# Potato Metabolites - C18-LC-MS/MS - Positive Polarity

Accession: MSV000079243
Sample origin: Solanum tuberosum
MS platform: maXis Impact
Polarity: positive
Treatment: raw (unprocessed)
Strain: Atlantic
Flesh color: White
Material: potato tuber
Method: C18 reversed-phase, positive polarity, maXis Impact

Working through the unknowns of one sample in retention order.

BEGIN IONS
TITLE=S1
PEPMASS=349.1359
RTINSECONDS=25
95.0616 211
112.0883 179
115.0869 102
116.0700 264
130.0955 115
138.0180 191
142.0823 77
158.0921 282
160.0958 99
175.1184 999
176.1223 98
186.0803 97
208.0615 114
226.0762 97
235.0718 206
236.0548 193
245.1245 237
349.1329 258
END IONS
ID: Likely formula C12H20N4O8 ([M+H]+, ion C12H21N4O8+). Class: Carboxylic acids and derivatives. Confidence 0.88.
Candidates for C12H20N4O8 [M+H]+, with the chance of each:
- N=C(N)NCCCC(NC(=O)C(O)(CC(=O)O)CC(=O)O)C(=O)O (0.26)
- N2-(2-Carboxymethyl-2-hydroxysuccinoyl)arginine, COC(=O)C(O)(CC(=O)O)C(=O)NC(CCCNC(=N)N)C(=O)O (0.06)
- none of these (0.68)

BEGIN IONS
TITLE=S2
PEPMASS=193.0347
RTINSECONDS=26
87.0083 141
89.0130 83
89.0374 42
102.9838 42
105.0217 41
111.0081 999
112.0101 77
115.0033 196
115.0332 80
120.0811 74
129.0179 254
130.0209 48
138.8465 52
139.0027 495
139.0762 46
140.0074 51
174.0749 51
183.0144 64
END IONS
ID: Likely Citric acid, O=C(O)CC(O)(CC(=O)O)C(=O)O (C6H8O7, [M+H]+). This scan alone may not settle the call. Confidence 0.71.
Candidates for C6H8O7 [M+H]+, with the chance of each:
- Citric acid, O=C(O)CC(O)(CC(=O)O)C(=O)O (0.71)
- 2-(dioxiran-3-ylmethyl)-2-hydroxybutanedioic acid, O=C(O)CC(O)(CC1OO1)C(=O)O (0.10)
- none of these (0.19)

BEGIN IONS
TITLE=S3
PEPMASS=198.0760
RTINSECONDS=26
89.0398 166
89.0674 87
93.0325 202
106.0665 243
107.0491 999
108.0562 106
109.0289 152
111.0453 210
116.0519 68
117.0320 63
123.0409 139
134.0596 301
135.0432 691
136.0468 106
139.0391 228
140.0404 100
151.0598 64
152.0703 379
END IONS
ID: Tentatively dopa, NC(Cc1ccc(O)c(O)c1)C(=O)O (C9H11NO4, [M+H]+). Class: Carboxylic acids and derivatives. Confidence 0.54.
Candidates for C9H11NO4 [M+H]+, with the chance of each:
- dopa, NC(Cc1ccc(O)c(O)c1)C(=O)O (0.54)
- NC(O)Cc1ccc(O)c(OC=O)c1 (in silico) (0.09)
- none of these (0.37)
